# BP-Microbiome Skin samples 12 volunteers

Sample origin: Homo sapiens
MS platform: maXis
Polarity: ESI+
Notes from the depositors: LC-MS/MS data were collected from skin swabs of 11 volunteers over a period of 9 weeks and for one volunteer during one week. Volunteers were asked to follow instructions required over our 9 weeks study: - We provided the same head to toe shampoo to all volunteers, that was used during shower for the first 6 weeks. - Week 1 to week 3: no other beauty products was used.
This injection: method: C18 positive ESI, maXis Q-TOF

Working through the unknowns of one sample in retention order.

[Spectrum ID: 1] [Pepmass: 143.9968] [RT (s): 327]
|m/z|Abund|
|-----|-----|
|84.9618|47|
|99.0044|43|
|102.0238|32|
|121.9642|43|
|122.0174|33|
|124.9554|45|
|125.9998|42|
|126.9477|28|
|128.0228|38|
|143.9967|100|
Likely inorganic or metal-containing ion. This scan alone may not settle the call.

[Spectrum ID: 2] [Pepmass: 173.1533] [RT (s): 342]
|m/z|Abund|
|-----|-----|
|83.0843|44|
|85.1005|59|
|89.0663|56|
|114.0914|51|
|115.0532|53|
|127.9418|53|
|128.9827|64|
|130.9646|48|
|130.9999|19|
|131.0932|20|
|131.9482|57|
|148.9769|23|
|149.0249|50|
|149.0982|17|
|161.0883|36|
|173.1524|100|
The ion is C10H21O2+. This scan alone may not settle the call.

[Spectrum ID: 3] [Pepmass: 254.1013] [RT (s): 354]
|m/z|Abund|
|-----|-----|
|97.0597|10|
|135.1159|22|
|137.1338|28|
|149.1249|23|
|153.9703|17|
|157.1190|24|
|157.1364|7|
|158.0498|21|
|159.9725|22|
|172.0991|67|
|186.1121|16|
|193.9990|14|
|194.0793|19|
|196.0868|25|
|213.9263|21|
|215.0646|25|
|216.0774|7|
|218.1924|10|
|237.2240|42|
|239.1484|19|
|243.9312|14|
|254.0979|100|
Mass differences fit C2H4O2 to 194.0793. No formula scored well. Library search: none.

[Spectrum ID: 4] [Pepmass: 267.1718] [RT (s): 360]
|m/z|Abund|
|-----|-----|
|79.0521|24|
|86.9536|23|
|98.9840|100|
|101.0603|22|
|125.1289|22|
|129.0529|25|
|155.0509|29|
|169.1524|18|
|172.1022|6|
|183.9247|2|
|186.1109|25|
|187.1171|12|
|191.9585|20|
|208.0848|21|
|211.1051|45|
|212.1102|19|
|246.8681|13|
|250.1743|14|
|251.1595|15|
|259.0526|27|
[M+H]+ of C12H27O4P; a weak lead is Tributyl phosphate, CCCCOP(=O)(OCCCC)OCCCC or something close to it. Much of the strong signal is not assigned to this ion.

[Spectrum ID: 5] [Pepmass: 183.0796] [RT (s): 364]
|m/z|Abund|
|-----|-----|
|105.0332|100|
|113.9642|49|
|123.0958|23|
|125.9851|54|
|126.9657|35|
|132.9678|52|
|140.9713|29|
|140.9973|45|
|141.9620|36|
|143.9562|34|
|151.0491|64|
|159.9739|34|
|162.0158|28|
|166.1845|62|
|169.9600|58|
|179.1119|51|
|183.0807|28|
Best ion formula, uncertain: C11H12NaO+. This ion alone may not settle the call. Much of the strong signal is not assigned to this ion.

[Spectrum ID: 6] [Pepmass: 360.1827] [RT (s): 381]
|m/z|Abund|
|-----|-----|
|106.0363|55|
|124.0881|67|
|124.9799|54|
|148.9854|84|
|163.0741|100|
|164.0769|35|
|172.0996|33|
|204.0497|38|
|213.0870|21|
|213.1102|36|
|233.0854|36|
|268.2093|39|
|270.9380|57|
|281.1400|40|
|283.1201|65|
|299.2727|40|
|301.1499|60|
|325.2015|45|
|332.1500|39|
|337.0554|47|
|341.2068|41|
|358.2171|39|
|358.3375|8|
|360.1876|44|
Best ion formula, uncertain: C20H26NO5+. This scan alone may not settle the call. Much of the strong signal is not assigned to this ion.

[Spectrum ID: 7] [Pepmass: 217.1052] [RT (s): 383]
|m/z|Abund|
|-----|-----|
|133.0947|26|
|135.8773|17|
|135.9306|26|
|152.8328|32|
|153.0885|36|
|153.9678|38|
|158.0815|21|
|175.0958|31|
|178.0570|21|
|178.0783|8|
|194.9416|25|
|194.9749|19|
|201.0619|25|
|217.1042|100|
Mass differences fit C2H2O to 175.0958, CH2O2 + H2O to 153.0885. No formula scored well. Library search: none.

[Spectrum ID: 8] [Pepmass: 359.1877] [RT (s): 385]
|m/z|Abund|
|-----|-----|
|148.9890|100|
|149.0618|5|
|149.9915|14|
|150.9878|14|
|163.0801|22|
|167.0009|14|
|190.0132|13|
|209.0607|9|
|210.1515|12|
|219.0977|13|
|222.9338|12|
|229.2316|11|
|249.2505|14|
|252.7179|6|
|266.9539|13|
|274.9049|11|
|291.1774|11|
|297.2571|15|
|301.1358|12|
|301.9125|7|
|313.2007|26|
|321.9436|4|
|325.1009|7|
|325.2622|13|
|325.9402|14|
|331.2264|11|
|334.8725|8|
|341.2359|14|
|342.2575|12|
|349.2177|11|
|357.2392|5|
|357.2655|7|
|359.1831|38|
Best ion formula, uncertain: C21H27O5+. This scan alone may not settle the call. Much of the strong signal is not assigned to this ion.

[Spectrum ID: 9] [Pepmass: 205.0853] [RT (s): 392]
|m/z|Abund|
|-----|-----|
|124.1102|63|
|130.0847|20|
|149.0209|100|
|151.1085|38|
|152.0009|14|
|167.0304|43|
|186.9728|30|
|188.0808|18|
Best ion formula, uncertain: C12H13O3+. May be an in-source fragment. Much of the strong signal is not assigned to this ion.

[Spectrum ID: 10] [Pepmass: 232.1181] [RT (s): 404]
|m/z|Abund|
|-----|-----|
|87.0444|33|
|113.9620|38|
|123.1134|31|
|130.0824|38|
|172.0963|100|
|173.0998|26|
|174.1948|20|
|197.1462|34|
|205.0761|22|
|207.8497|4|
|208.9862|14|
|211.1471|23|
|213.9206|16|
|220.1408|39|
Best ion formula, uncertain: C10H18NO5+. This spectrum alone may not be enough to confirm it.

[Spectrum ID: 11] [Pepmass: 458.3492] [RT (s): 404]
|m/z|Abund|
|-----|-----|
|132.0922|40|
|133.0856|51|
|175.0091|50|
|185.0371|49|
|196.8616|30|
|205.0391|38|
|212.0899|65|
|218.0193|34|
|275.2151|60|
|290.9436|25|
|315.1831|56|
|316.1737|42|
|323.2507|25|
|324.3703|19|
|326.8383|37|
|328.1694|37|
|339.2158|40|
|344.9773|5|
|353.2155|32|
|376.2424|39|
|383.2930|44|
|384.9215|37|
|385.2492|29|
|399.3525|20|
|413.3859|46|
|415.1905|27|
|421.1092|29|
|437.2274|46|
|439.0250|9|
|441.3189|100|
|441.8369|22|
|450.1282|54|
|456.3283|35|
Best ion formula, uncertain: C25H48NO6+. This scan alone may not settle the call. Much of the strong signal is not assigned to this ion.

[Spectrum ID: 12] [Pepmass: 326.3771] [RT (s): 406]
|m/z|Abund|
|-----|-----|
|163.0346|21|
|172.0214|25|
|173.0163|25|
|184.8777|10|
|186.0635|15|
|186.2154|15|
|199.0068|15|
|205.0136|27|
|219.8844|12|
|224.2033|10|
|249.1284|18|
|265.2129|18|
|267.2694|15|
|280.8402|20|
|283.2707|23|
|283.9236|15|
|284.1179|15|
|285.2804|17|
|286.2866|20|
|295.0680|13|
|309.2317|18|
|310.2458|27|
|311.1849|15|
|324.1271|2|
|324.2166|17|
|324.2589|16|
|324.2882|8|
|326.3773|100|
Best ion formula, uncertain: C22H48N+. This scan alone may not settle the call. Much of the strong signal is not assigned to this ion.

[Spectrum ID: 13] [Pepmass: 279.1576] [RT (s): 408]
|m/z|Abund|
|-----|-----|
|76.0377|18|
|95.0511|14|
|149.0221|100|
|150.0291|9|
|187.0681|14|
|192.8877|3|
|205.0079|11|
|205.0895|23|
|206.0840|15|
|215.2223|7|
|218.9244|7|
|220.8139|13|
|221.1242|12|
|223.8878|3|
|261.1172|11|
The ion is C16H23O4+. This scan alone may not settle the call.

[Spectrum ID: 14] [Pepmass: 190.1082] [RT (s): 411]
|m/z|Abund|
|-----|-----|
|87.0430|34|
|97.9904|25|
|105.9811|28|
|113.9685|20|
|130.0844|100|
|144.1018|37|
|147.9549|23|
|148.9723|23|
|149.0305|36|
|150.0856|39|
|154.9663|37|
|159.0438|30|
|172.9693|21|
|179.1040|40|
Best ion formula, uncertain: C8H16NO4+. Much of the strong signal is not assigned to this ion.

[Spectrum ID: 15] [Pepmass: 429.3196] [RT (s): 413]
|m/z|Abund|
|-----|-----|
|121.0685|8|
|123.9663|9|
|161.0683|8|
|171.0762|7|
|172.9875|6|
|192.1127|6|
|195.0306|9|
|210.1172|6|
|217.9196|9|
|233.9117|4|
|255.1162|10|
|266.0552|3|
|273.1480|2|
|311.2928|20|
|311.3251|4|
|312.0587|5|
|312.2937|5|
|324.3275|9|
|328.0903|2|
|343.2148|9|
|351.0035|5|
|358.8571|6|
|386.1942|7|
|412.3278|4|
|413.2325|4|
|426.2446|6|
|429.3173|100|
The ion is C22H46NaO6+. This ion alone may not settle the call.

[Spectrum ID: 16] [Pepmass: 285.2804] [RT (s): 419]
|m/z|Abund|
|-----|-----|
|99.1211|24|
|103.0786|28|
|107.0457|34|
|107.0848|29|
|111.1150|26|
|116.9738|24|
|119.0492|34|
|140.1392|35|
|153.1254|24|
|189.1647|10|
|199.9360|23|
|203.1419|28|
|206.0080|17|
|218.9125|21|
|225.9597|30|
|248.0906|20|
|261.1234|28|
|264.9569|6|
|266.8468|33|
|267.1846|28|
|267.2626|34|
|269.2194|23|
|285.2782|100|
Best ion formula, uncertain: C18H37O2+. This scan alone may not settle the call. Much of the strong signal is not assigned to this ion.
